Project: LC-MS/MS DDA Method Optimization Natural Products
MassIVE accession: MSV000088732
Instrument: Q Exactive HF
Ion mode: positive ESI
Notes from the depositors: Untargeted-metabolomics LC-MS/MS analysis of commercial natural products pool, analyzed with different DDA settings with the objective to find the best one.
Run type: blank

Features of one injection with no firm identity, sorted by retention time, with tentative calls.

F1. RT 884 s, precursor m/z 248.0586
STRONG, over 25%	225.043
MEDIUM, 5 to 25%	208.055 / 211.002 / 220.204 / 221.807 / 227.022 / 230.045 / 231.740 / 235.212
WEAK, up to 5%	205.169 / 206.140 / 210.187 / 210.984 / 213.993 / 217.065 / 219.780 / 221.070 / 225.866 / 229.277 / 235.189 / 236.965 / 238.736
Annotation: Reads as siloxane background ion. This scan alone may not settle the call. Estimated probability 0.93.

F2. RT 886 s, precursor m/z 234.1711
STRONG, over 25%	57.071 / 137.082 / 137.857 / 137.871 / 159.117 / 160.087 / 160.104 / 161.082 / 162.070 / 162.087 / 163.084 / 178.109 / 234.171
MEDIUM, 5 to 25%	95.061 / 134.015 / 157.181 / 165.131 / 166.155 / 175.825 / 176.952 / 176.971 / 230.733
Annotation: Best ion formula, uncertain: C12H20N5+. This ion alone may not settle the call.

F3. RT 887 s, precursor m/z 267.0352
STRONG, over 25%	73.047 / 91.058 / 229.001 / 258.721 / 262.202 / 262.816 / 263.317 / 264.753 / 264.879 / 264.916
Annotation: Reads as inorganic or metal-containing ion. Estimated probability 0.80.

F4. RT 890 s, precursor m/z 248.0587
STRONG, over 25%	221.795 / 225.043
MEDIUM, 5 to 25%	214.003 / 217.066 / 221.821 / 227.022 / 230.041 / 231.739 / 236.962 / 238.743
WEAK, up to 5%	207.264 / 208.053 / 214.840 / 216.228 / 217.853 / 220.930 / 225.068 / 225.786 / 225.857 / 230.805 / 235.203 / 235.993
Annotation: Reads as siloxane background ion. This scan alone may not settle the call. Estimated probability 0.93.

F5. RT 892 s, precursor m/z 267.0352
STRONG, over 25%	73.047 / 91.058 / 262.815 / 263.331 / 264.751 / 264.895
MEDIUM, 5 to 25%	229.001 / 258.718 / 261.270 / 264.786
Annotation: Reads as inorganic or metal-containing ion. This scan alone may not settle the call. Estimated probability 0.75.

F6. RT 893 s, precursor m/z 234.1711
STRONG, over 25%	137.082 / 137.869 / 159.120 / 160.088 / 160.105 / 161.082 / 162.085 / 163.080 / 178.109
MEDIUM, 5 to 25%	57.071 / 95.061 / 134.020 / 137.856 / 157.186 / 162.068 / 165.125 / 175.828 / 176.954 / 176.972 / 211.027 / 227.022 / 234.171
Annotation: Best ion formula, uncertain: C12H20N5+. This ion alone may not settle the call.

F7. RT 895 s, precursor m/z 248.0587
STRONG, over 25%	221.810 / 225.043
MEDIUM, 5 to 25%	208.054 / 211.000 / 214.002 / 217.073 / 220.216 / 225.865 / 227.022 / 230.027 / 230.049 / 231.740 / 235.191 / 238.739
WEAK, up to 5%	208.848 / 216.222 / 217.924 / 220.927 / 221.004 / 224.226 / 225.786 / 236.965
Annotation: Reads as siloxane background ion. Estimated probability 0.95.

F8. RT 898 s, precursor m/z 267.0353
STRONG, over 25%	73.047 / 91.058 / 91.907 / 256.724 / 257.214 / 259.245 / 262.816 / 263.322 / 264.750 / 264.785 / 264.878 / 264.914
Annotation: Reads as inorganic or metal-containing ion. Estimated probability 0.80.

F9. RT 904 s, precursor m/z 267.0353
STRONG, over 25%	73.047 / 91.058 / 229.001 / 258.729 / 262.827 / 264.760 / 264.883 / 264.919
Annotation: Reads as inorganic or metal-containing ion. Estimated probability 0.80.

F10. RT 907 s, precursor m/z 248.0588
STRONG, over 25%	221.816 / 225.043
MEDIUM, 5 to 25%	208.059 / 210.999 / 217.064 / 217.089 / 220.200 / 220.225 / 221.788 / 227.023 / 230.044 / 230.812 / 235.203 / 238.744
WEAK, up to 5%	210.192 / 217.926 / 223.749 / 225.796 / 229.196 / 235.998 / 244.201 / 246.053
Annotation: Reads as siloxane background ion. This scan alone may not settle the call. Estimated probability 0.93.

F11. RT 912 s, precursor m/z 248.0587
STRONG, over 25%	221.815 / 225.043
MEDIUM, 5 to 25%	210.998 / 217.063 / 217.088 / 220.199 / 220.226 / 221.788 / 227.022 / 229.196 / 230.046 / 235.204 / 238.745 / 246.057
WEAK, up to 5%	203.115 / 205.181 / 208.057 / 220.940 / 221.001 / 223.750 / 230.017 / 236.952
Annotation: Reads as siloxane background ion. This scan alone may not settle the call. Estimated probability 0.93.

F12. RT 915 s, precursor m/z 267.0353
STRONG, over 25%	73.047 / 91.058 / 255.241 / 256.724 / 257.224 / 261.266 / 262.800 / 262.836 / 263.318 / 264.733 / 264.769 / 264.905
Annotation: Reads as metal adduct ion. This scan alone may not settle the call. Estimated probability 0.95.

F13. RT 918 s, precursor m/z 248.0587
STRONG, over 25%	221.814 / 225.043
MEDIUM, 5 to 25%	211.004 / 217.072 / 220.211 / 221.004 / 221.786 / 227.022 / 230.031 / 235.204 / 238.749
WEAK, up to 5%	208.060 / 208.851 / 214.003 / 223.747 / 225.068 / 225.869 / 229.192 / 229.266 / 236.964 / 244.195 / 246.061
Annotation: Reads as siloxane background ion. This scan alone may not settle the call. Estimated probability 0.93.

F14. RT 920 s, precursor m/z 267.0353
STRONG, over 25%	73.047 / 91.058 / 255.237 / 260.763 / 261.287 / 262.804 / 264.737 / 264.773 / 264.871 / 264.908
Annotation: Reads as metal adduct ion. This scan alone may not settle the call. Estimated probability 0.95.

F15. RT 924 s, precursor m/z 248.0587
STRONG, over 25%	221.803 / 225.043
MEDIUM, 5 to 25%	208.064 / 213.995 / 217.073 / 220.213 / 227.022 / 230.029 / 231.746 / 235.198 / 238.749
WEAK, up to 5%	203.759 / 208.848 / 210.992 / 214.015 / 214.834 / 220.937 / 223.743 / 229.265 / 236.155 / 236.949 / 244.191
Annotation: Reads as siloxane background ion. Estimated probability 0.95.

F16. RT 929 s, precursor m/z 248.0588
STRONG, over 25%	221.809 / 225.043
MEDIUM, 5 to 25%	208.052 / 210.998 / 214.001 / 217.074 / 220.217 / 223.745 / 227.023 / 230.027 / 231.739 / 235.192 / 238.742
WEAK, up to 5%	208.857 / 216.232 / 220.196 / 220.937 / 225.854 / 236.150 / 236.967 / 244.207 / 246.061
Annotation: Reads as siloxane background ion. Estimated probability 0.95.

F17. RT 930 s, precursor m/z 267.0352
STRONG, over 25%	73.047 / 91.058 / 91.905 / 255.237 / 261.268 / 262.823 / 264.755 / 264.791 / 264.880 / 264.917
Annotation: Reads as inorganic or metal-containing ion. Estimated probability 0.80.

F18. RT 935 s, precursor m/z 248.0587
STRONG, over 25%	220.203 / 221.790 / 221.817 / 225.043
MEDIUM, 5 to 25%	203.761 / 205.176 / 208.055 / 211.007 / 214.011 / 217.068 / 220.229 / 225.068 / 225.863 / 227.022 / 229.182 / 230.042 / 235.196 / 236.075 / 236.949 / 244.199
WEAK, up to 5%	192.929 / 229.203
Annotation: Reads as siloxane background ion. This scan alone may not settle the call. Estimated probability 0.93.

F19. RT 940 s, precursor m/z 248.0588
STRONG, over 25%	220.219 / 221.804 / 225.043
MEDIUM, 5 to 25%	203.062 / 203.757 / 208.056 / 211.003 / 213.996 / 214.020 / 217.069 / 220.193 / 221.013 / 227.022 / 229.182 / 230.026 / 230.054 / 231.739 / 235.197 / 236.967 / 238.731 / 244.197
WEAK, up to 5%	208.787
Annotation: Reads as siloxane background ion. Estimated probability 0.95.

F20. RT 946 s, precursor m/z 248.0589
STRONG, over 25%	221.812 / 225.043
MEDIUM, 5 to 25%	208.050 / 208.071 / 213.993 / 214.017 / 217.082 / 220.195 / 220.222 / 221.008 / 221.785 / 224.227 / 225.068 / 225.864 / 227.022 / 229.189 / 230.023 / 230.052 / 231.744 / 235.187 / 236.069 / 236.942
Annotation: Reads as siloxane background ion. This scan alone may not settle the call. Estimated probability 0.93.
